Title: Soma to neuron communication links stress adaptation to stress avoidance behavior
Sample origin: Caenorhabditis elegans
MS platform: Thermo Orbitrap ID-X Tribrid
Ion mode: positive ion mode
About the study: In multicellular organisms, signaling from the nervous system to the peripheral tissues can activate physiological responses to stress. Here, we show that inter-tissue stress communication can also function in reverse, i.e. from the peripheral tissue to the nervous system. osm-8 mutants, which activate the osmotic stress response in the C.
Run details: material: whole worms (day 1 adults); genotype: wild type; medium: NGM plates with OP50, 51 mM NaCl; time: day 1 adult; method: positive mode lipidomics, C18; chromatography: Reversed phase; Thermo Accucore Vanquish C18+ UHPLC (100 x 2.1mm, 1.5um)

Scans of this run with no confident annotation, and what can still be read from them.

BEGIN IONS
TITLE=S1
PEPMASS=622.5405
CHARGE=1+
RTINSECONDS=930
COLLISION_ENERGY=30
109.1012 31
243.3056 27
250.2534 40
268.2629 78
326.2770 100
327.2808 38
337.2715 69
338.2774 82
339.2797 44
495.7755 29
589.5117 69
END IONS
The ion is C38H72NO5+. A better scan would help confirm this.

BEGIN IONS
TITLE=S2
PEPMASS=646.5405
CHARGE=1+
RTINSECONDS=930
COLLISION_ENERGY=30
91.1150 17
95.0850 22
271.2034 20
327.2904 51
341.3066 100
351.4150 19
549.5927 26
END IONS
Best ion formula, uncertain: C40H72NO5+.

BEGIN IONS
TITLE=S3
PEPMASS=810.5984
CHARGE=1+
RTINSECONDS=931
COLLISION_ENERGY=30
86.0964 25 C5H12N+
146.9814 99 C2H5NaO4P+
184.0730 100
452.9209 8
605.5494 25 C39H73O4+
627.5354 79 C41H71O4+
628.5457 8
678.8414 8
751.3715 9
751.5245 39 C41H77NaO8P+
752.5405 9
810.5947 32 C44H86NNaO8P+ precursor
END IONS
The ion is C44H86NNaO8P+. A better scan would help confirm this.

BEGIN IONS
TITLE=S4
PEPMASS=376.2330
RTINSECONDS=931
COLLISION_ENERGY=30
55.0534 90 C4H7+
88.1117 100 C5H14N+
97.0647 86 C6H9O+
101.0392 96 C8H5+
150.8459 87
287.8230 97
END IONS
Best ion formula, uncertain: C18H34NO7+. A better scan would help confirm this.

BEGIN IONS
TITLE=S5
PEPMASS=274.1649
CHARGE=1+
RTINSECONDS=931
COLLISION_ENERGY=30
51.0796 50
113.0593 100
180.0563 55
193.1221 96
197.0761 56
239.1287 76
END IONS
Best ion formula, uncertain: C13H24NO5+. A better scan would help confirm this. The spectrum may be mixed.

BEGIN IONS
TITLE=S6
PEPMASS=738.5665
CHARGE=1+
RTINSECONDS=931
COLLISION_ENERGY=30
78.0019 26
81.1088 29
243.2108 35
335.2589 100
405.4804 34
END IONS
The ion is C46H76NO6+. A better scan would help confirm this.

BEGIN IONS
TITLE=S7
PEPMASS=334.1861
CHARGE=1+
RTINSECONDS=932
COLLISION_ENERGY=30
97.0647 100 C6H9O+
101.0594 48 C5H9O2+
113.0598 45 C6H9O2+
178.1089 36
END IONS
The ion is C15H28NO7+. A better scan would help confirm this.

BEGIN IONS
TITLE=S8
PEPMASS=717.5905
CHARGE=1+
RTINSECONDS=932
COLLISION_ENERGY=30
83.0853 15 C6H11+
88.0221 10
95.0853 27 C7H11+
97.1011 10 C7H13+
109.1009 22 C8H13+
111.1165 10 C8H15+
123.1160 12 C9H15+
135.1170 14 C10H15+
236.2379 14
250.2531 42 C17H32N+
327.2884 24 C20H39O3+
328.2910 14
339.2892 85 C21H39O3+
340.2924 89
350.3420 18 C23H44NO+
358.4036 12
379.2819 15
467.2475 12
558.5603 100 C38H72NO+
559.5648 12
576.5699 100 C38H74NO2+
END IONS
A weak lead: PE-Cer 38:1;O2, C40H81N2O6P, [M+H]+. The spectrum may be mixed.
